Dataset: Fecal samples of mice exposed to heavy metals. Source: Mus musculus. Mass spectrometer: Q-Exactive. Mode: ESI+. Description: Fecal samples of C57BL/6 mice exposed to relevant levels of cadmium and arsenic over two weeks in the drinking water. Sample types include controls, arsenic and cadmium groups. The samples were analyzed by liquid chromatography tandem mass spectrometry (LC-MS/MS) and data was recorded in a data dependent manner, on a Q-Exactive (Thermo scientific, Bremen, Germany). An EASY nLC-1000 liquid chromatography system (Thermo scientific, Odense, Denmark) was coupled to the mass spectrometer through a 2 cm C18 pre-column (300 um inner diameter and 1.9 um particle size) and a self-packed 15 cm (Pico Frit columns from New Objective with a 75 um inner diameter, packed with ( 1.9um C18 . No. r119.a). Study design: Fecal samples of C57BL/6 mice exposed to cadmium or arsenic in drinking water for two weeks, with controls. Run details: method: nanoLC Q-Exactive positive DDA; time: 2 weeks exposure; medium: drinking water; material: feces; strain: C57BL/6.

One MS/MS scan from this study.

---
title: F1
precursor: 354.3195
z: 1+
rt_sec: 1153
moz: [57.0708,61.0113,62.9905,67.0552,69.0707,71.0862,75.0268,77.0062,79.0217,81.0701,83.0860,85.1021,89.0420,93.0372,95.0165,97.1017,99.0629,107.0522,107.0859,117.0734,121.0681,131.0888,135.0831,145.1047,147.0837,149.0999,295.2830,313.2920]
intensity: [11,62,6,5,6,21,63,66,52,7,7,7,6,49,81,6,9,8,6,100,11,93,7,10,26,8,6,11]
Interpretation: Ion formula probably C18H44NO5+. Another ion of the same compound would help confirm this. Much of the strong signal is not assigned to this ion.
